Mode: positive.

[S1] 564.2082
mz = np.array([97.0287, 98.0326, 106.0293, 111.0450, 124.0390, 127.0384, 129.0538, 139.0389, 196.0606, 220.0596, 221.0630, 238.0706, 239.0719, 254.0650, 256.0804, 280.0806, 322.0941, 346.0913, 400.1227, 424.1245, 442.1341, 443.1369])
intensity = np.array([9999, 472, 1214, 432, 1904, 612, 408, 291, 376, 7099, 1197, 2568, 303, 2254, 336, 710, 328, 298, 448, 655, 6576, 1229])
label = ["C5H5O2+", "", "C6H4NO+", "C6H7O2+", "C6H6NO2+", "C6H7O3+", "C6H9O3+", "", "", "C11H10NO4+", "", "C11H12NO5+", "", "C11H12NO6+", "", "C13H14NO6+", "", "", "C17H22NO10+", "C19H22NO10+", "C19H24NO11+", ""]
Annotation: Best ion formula, uncertain: C27H34NO12+. Confidence 0.62. tR 4.8 min.

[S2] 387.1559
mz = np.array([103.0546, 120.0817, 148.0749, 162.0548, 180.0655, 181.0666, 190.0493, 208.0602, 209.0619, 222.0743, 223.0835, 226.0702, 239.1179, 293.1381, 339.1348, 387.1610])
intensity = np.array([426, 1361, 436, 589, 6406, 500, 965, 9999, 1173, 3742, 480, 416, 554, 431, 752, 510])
label = ["C8H7+", "C8H10N+", "C9H10NO+", "C9H8NO2+", "C9H10NO3+", "", "C10H8NO3+", "C10H10NO4+", "", "", "", "C10H12NO5+", "C15H15N2O+", "C16H21O5+ (loss of C4H2N2O)", "C19H19N2O4+ (loss of CH4O2)", ""]
Annotation: Best ion formula, uncertain: C20H23N2O6+. This scan alone may not settle the call. Confidence 0.78. tR 4.4 min.

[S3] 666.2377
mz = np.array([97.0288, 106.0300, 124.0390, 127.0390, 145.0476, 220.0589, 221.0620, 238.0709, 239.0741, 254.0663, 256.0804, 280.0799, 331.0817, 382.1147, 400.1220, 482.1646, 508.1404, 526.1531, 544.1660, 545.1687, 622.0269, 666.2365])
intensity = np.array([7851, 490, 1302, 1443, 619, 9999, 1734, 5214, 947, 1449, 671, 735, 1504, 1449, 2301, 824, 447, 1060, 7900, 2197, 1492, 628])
label = ["C5H5O2+", "", "C6H6NO2+", "C6H7O3+", "", "", "", "C11H12NO5+", "", "C11H12NO6+", "C11H14NO6+", "", "C17H15O7+", "C17H20NO9+", "", "C22H28NO11+", "", "", "C23H30NO14+", "", "", "C31H40NO15+ precursor"]
Annotation: Best ion formula, uncertain: C31H40NO15+. Confidence 0.53. tR 4.5 min.

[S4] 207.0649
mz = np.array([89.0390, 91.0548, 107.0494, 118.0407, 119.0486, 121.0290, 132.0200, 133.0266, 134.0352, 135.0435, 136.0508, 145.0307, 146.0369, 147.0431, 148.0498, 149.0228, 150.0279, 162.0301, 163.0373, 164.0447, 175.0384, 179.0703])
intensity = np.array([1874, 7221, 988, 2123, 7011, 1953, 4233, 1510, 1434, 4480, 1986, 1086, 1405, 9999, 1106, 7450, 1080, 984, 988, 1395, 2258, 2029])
label = ["C7H5+", "C7H7+ benzyl/tropylium", "C7H7O+", "C8H6O+•", "C8H7O+ (loss of C3H4O3)", "C7H5O2+ (loss of C4H6O2)", "", "", "", "C8H7O2+ (loss of C3H4O2)", "", "", "C9H6O2+•", "C9H7O2+ coumaroyl acylium", "", "C8H5O3+ (loss of C3H6O)", "", "", "", "", "C10H7O3+ (loss of CH4O)", "C10H11O3+ (loss of CO)"]
Annotation: [M+H-H2O]+ of C11H12O5, probably Sinapic acid, COc1cc(C=CC(=O)O)cc(OC)c1O. Confidence 0.81. tR 4.3 min.
Possible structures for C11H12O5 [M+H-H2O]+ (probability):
Sinapic acid, COc1cc(C=CC(=O)O)cc(OC)c1O, p=0.81
none of these, p=0.19

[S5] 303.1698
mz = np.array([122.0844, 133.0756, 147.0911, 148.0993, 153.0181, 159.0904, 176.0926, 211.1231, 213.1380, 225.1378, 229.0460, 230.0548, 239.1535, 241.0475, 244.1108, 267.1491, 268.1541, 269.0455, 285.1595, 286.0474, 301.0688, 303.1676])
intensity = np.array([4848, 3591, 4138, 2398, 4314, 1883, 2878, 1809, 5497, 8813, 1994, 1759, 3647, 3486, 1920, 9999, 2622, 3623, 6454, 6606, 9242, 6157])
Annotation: Mass differences fit H2O to 285.1595, 2 H2O to 267.1491, CH2O2 + H2O to 239.1535. Small ions: 147.0911 C9H11N2+, 133.0756 C8H9N2+. tR 4.3 min.

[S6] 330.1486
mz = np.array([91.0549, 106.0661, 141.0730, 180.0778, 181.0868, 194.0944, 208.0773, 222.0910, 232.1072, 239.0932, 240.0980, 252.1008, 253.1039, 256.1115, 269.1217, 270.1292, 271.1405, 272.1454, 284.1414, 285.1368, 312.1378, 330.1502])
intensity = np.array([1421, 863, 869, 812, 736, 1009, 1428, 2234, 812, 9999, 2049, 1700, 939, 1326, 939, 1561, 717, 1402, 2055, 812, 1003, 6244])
label = ["C7H7+", "C7H8N+", "", "", "", "", "", "C15H12NO+", "", "C15H13NO2+•", "", "C16H14NO2+ (loss of C6H6)", "", "C19H14N+ (loss of C3H6O2)", "", "", "", "", "", "", "C22H18NO+ (loss of H2O)", "C22H20NO2+ precursor"]
Annotation: Ion C22H20NO2+, likely [M+H]+ of C22H19NO2; structure open. Confidence 0.77. tR 4.9 min.
Possible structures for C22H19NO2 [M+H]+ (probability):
O=C(O)c1ccc2c(c1)CCc1ccccc1N2Cc1ccccc1, p=0.07
methyl 10-benzyl-9H-acridine-9-carboxylate, COC(=O)C1c2ccccc2N(Cc2ccccc2)c2ccccc21, p=0.04
none of these, p=0.89

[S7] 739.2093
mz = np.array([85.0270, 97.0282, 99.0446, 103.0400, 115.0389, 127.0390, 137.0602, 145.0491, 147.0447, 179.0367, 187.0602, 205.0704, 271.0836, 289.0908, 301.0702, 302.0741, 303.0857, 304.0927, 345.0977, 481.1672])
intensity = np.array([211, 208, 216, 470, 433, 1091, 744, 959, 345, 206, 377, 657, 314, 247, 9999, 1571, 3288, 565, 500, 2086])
label = ["", "", "", "C4H7O3+", "C5H7O3+", "C6H7O3+", "C8H9O2+", "C6H9O4+", "", "", "", "C8H13O6+", "", "", "C16H13O6+", "", "C16H15O6+", "", "C18H17O7+", ""]
Annotation: Ion C33H39O19+, likely [M+H]+ of C33H38O19; structure open. Confidence 0.87. tR 4.3 min.

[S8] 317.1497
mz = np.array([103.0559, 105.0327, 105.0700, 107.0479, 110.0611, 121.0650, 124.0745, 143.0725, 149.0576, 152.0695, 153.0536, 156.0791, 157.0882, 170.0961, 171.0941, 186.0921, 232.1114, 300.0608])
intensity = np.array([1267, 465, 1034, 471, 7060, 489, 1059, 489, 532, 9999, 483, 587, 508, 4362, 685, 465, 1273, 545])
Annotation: Small ions: 170.0961 C12H12N+, 105.0700 C8H9+. tR 4.6 min.

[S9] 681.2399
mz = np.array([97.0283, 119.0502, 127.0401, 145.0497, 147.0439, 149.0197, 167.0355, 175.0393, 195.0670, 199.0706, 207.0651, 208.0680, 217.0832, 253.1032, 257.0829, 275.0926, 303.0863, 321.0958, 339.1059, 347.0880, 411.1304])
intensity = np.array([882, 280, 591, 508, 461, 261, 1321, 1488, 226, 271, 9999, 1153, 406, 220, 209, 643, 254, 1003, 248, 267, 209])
label = ["C5H5O2+", "", "", "C6H9O4+", "C9H7O2+", "", "", "C10H7O3+", "", "", "C11H11O4+", "", "", "", "", "C15H15O5+", "", "C16H17O7+", "", "", ""]
Annotation: Best ion formula, uncertain: C32H41O16+. Confidence 0.89. tR 4.6 min.

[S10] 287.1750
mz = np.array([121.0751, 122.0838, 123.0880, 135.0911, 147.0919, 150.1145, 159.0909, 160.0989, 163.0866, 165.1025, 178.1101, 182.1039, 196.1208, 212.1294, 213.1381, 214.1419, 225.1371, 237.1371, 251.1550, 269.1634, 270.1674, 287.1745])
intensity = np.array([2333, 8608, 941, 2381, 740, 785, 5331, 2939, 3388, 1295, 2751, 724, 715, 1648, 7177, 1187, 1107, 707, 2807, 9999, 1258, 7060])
label = ["", "C7H10N2+•", "", "C8H11N2+", "C9H11N2+", "", "C10H11N2+", "C10H12N2+•", "C9H11N2O+", "C9H13N2O+", "C10H14N2O+•", "", "", "", "C14H17N2+ (loss of C3H6O2)", "", "", "", "C17H19N2+ (loss of 2 H2O)", "", "", "C17H23N2O2+ precursor"]
Annotation: Ion C17H23N2O2+, likely [M+H]+ of C17H22N2O2; structure open. Confidence 0.99. tR 4.7 min.

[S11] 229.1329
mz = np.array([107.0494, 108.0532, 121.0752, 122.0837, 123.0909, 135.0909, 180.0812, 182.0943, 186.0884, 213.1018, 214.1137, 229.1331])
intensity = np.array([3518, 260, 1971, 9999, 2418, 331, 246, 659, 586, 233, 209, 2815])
label = ["C7H7O+", "", "C7H9N2+", "C7H10N2+•", "C7H11N2+", "", "", "", "", "", "", "C14H17N2O+ precursor"]
Annotation: Best ion formula, uncertain: C14H17N2O+. The call may need more than this one scan. Confidence 0.71. tR 4.5 min.

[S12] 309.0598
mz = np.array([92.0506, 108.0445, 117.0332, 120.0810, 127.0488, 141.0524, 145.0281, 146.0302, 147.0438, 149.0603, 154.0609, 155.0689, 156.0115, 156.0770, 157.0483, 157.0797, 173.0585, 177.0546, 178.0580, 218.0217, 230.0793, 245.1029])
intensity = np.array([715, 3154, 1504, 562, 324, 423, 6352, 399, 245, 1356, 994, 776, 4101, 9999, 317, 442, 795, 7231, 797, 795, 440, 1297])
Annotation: Small ions: 156.0770 C6H10N3O2+, 154.0609 C6H8N3O2+, 108.0445 C6H6NO+. tR 4.3 min.

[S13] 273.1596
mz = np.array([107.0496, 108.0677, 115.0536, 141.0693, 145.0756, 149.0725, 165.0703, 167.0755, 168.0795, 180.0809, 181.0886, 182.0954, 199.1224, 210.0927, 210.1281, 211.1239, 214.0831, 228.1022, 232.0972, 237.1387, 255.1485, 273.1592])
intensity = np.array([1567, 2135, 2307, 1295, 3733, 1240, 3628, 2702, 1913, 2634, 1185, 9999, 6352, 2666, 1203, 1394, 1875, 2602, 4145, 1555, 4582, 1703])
label = ["C7H7O+", "C6H8N2+•", "C9H7+", "C11H9+", "C9H9N2+", "", "C13H9+", "", "", "C13H10N+ (loss of C3H11NO2)", "C13H11N+•", "", "C13H15N2+ (loss of C3H6O2)", "", "C15H16N+ (loss of CH5NO2)", "C14H15N2+ (loss of C2H6O2)", "", "C14H14NO2+ (loss of C2H7N)", "", "C16H17N2+ (loss of 2 H2O)", "C16H19N2O+ (loss of H2O)", "C16H21N2O2+ precursor"]
Annotation: Best ion formula, uncertain: C16H21N2O2+. Confidence 0.55. tR 4.5 min.
Possible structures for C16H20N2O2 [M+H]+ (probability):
CN(C)C1CCc2c(c3ccccc3n2CC(=O)O)C1, p=0.10
CCOC(=O)Cc1c2n(c3ccccc13)CC(N)CC2, p=0.06
none of these, p=0.84

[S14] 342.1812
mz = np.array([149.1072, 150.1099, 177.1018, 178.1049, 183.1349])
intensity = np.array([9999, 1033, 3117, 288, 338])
label = ["C9H13N2+", "", "C10H13N2O+", "", ""]
Annotation: Best ion formula, uncertain: C19H24N3O3+. Confidence 0.57. tR 4.5 min.

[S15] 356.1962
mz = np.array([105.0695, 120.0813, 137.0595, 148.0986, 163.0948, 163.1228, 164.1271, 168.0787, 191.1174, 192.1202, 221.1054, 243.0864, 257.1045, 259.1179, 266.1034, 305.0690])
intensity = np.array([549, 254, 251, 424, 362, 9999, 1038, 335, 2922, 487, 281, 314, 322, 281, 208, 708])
label = ["C8H9+", "", "", "", "", "C10H15N2+", "", "", "C11H15N2O+", "", "", "", "", "", "", ""]
Annotation: Best ion formula, uncertain: C20H26N3O3+. Confidence 0.52. tR 4.8 min.

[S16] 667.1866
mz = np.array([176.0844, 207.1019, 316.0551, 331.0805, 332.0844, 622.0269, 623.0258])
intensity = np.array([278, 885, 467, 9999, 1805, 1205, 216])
label = ["", "C12H15O3+", "", "C17H15O7+", "", "", ""]
Annotation: Best ion formula, uncertain: C30H35O17+. Likely class: Flavonoids. Confidence 0.88. tR 4.7 min.

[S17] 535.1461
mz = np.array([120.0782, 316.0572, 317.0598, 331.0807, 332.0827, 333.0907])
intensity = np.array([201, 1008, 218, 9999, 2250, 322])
label = ["", "C16H12O7+•", "", "C17H15O7+", "", ""]
Annotation: Best ion formula, uncertain: C25H27O13+. Confidence 0.88. tR 4.7 min.

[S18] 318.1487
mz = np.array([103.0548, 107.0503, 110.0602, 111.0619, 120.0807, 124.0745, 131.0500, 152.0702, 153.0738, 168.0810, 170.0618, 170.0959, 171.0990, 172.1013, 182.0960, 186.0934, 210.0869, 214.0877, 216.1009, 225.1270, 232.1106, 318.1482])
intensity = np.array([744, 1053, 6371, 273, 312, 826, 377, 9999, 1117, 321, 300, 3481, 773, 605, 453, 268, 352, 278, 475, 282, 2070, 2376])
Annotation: Small ions: 170.0959 C12H12N+, 110.0602 C6H8NO+, 103.0548 C8H7+. tR 4.6 min.

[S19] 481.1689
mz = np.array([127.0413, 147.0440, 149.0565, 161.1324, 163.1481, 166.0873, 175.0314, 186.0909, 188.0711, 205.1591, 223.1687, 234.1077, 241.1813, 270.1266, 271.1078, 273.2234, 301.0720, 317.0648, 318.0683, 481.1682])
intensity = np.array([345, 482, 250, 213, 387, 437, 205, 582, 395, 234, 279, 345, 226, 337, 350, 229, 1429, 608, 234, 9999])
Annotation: Small ions: 163.1481 C12H19+, 161.1324 C12H17+. tR 4.3 min.

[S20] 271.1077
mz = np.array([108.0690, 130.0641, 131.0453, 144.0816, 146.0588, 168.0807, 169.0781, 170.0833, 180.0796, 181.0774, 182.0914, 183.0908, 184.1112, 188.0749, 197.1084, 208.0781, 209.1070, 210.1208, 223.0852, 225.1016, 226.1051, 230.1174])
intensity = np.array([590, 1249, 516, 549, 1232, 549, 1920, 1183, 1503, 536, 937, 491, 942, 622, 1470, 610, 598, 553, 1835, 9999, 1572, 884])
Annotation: Mass differences fit CH2O2 to 225.1016, C2H2O3 to 197.1084. Small ions: 144.0816 C10H10N+. tR 4.4 min.

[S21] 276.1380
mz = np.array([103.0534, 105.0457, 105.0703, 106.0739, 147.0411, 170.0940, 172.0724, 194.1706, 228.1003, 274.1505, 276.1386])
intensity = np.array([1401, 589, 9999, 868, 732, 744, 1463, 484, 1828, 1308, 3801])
label = ["C8H7+", "", "C8H9+", "", "", "", "", "", "", "", "C19H18NO+ precursor"]
Annotation: Best ion formula, uncertain: C19H18NO+. Confidence 0.71. tR 4.7 min.

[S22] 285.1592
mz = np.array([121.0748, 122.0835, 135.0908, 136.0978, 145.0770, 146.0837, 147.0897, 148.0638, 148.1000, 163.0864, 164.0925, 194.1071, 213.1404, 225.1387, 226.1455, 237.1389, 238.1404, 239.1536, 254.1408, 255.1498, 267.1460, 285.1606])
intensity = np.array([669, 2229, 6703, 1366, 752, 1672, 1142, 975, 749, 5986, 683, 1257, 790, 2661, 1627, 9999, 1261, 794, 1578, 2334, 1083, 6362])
label = ["", "C7H10N2+•", "C8H11N2+", "", "C9H9N2+", "C9H10N2+•", "", "", "", "C9H11N2O+", "", "", "", "C15H17N2+ (loss of C2H4O2)", "C15H18N2+•", "C16H17N2+ (loss of CH4O2)", "", "C16H19N2+ (loss of CH2O2)", "C16H18N2O+•", "C16H19N2O+ (loss of CH2O)", "", "C17H21N2O2+ precursor"]
Annotation: Ion C17H21N2O2+, likely [M+H]+ of C17H20N2O2; structure open. Confidence 0.83. tR 4.9 min.

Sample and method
Source given for the study: food metagenome
Acquired on: maXis
Preparation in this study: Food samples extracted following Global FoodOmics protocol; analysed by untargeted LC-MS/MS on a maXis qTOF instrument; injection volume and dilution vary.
Method: dilution 5x
Material: peanut
Dataset: GFOP - subsets - Qemistree
Accession: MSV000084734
